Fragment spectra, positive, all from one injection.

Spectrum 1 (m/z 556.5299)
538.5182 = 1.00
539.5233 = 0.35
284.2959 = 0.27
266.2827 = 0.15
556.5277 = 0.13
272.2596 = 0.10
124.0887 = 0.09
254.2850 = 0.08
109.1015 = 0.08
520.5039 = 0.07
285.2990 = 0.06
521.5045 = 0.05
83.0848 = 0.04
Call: Tentatively the lipid Cer 34:0;O3 (C34H69NO4, [M+H]+). A better scan would help confirm this. Estimated probability 0.54. tR 8.8 min.

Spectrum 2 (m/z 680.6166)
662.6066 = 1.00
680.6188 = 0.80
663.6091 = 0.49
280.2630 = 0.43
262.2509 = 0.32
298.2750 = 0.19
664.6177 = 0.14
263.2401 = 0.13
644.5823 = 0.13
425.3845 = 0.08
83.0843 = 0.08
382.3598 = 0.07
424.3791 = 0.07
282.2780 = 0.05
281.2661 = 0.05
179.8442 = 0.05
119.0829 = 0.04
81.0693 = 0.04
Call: Tentatively the lipid Cer 42:2;O4 (C42H81NO5, [M+H]+). A better scan would help confirm this. Estimated probability 0.69. tR 9.6 min.

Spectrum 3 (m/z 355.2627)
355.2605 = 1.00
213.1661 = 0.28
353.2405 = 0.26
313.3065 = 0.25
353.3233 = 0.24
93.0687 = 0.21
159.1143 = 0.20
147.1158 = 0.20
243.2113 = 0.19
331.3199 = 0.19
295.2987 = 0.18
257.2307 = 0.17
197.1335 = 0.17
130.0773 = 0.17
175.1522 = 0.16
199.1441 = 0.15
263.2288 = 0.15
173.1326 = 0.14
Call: Tentative composition C24H35O2+. Much of the strong signal is not assigned to this ion. tR 7.9 min.

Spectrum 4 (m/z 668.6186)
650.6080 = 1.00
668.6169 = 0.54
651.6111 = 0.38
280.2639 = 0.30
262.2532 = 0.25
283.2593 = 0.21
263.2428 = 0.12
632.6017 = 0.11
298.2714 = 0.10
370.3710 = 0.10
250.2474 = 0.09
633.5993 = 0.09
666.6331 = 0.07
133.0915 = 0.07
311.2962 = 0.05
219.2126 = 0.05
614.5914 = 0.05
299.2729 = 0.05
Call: Likely the lipid Cer 41:1;O4 (C41H81NO5, [M+H]+). Estimated probability 0.75. tR 10.0 min.

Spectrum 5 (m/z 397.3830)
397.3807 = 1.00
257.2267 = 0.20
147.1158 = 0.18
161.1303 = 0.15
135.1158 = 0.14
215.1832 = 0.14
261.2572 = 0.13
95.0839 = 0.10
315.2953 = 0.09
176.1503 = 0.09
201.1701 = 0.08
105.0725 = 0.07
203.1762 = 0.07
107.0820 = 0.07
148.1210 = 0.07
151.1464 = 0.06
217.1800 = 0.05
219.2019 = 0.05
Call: Tentative composition C29H49+. tR 9.7 min.

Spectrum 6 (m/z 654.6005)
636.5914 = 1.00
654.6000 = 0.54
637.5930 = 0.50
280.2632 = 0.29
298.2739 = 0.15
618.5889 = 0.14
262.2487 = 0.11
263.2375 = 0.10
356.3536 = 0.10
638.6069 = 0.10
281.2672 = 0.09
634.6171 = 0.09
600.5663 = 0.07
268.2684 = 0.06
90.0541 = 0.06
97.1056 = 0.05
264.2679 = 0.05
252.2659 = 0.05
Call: Tentatively the lipid Cer 40:1;O4 (C40H79NO5, [M+H]+). A better scan would help confirm this. Estimated probability 0.64. tR 9.6 min.

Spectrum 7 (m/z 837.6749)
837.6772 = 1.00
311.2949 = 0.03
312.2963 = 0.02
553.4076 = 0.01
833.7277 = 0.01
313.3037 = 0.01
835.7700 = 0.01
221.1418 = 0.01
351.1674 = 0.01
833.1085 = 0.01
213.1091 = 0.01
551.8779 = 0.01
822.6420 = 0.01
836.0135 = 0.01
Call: Tentative composition C48H94NaO9+. tR 9.9 min.

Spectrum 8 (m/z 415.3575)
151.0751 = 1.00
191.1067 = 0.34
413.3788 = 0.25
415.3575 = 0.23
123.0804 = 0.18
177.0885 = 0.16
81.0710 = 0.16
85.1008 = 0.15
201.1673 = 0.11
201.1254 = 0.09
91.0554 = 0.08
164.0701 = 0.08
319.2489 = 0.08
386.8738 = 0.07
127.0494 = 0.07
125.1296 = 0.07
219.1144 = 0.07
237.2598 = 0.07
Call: Tentative composition C28H47O2+. Class: Prenol lipids. Estimated probability 0.81. tR 8.1 min.
Structure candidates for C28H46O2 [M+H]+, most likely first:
  14% dehydro-gamma-tocopherol, Cc1c(O)cc2c(c1C)OC(C)(CCCC(C)CCCC(C)CCCC(C)C)C=C2
  9% CC(C)=CCCC(C)CCCC(C)CCCC1(C)CCc2cc(O)c(C)c(C)c2O1
  9% CC(=CCCC(C)CCCC1(C)CCc2cc(O)c(C)c(C)c2O1)CCCC(C)C
  7% CC(=CCCC(C)CCCC1(C)CCc2c(C)c(O)cc(C)c2O1)CCCC(C)C
  6% CC(=CCCC1(C)CCc2cc(O)c(C)c(C)c2O1)CCCC(C)CCCC(C)C
  55% other

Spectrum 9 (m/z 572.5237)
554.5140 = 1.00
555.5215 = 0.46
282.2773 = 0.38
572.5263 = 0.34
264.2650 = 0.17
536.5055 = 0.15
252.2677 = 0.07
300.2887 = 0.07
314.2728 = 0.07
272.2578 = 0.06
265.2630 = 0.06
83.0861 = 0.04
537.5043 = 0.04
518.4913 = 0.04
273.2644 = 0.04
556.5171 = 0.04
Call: Likely formula C34H69NO5 ([M+H]+, ion C34H70NO5+). Class: Sphingolipids. Estimated probability 0.95. tR 7.9 min.

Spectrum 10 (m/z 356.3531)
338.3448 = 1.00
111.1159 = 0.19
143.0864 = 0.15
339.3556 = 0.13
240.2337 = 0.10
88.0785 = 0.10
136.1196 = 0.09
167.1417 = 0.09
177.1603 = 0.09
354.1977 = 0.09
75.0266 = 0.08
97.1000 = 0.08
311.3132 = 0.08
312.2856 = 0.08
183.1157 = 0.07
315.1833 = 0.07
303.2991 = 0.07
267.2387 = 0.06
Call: Tentative composition C22H46NO2+. tR 11.9 min.

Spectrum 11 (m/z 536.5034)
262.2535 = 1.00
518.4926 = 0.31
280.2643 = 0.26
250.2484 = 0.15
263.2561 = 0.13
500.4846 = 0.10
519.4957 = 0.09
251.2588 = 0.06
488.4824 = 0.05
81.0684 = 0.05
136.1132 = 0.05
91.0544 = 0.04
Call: Likely formula C34H65NO3 ([M+H]+, ion C34H66NO3+). Class: Sphingolipids. A better scan would help confirm this. Estimated probability 0.92. tR 8.5 min.

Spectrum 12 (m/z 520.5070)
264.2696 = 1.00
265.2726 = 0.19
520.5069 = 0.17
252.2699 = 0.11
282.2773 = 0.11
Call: Tentative composition C34H66NO2+. Another ion of the same compound would help confirm this. tR 8.9 min.

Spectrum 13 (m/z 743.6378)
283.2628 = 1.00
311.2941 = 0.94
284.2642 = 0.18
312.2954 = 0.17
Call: Tentative composition C44H87O8+. Estimated probability 0.68. tR 9.0 min.
Structure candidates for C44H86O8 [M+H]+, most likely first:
  45% CCCCCCCCCCCCCCCCCC(=O)OCCOCCOCCOCCOCCOC(=O)CCCCCCCCCCCCCCC
  55% other

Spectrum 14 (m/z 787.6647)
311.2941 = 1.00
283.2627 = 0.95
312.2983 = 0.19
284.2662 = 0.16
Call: [M+H]+ of C46H90O9; a weak lead is CCCCCCCCCCCCCCCCCC(=O)OCCOCCOCCOCCOCCOCCOC(=O)CCCCCCCCCCCCCCC or something close to it. Estimated probability 0.51. tR 8.6 min.
Structure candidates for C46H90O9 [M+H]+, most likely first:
  38% CCCCCCCCCCCCCCCCCC(=O)OCCOCCOCCOCCOCCOCCOC(=O)CCCCCCCCCCCCCCC
  62% other

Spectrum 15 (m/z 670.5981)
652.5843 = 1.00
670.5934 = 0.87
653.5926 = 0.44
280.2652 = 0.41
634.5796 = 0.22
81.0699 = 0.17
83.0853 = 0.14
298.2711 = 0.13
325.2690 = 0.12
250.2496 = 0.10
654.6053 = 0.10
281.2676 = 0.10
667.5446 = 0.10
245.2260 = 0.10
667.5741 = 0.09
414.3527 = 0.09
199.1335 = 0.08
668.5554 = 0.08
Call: Tentative composition C40H80NO6+. Estimated probability 0.87. tR 9.0 min.

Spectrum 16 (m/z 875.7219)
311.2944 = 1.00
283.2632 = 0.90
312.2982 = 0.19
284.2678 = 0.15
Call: [M+H]+ of C50H98O11; a weak lead is CCCCCCCCCCCCCCCCCC(=O)OCCOCCOCCOCCOCCOCCOCCOCCOC(=O)CCCCCCCCCCCCCCC or something close to it. Estimated probability 0.51. tR 9.9 min.
Structure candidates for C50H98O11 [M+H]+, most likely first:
  40% CCCCCCCCCCCCCCCCCC(=O)OCCOCCOCCOCCOCCOCCOCCOCCOC(=O)CCCCCCCCCCCCCCC
  60% other

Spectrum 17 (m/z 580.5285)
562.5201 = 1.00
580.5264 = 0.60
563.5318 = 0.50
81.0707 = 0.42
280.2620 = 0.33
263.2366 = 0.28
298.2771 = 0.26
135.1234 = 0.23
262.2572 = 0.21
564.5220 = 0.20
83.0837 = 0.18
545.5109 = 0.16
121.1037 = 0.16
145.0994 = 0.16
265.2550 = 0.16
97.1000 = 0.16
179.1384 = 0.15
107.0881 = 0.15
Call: Likely the lipid Cer 36:2;O3 (C36H69NO4, [M+H]+). tR 8.1 min.

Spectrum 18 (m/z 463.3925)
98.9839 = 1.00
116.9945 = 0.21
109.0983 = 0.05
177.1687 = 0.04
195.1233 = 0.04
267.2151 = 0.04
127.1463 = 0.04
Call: Tentative composition C26H56O4P+. Estimated probability 0.77. tR 9.1 min.

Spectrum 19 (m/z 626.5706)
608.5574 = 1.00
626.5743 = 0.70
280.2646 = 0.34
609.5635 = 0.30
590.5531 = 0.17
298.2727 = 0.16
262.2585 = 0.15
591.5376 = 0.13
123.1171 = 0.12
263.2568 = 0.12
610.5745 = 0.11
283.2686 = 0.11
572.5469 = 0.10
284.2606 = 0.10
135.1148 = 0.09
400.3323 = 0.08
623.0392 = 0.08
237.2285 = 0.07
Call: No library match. No confident formula. Mass differences fit H2O to 608.5574. By mass alone: 123.1171 C9H15+. tR 8.9 min.

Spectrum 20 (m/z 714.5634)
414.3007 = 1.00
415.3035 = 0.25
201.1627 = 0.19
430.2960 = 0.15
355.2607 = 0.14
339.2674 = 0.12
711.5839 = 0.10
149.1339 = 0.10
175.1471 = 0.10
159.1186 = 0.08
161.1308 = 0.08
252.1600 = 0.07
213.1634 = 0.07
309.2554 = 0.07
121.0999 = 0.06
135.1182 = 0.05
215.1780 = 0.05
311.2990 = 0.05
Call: Tentative composition C44H76NO6+. This spectrum alone may not be enough to confirm it. Estimated probability 0.53. tR 8.1 min.

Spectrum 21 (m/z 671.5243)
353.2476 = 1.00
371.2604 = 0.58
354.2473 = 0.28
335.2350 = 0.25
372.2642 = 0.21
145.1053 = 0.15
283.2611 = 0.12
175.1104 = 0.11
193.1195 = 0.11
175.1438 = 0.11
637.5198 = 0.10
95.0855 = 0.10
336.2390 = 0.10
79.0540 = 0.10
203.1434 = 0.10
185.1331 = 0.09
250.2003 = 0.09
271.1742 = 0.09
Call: Tentative composition C42H71O6+. tR 8.0 min.

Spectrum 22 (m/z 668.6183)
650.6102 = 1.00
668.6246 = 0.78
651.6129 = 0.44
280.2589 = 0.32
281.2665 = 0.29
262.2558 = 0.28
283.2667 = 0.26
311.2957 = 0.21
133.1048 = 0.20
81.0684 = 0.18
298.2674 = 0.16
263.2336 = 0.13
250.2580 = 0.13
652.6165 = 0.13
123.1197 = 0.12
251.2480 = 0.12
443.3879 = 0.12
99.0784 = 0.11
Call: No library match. No confident formula. tR 11.9 min.

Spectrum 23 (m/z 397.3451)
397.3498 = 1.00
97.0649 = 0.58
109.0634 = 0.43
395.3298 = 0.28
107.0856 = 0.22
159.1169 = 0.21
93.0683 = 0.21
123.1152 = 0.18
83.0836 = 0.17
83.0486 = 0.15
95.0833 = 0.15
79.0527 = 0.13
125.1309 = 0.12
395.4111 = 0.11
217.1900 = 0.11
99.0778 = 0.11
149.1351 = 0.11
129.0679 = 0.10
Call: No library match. No confident formula. By mass alone: 159.1169 C12H15+, 107.0856 C8H11+, 97.0649 C6H9O+. tR 8.4 min.

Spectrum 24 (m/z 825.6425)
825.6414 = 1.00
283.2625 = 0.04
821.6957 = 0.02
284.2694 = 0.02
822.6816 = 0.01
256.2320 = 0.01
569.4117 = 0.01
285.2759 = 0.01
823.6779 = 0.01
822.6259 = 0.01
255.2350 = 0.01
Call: [M+Na]+ of C46H90O10; a weak lead is CCCCCCCCCCCCCCCC(=O)OCCOCCOCCOCCOCCOCCOCCOC(=O)CCCCCCCCCCCCCCC or something close to it. tR 9.5 min.

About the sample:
Organism: Homo sapiens
MS platform: maXis
Preparation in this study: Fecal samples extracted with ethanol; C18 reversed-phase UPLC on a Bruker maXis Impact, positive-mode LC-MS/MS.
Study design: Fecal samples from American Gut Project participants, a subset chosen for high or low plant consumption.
Extract: ethanol
Method: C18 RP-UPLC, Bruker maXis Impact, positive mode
Material: feces
Title: AGP high/low plant consumption subset
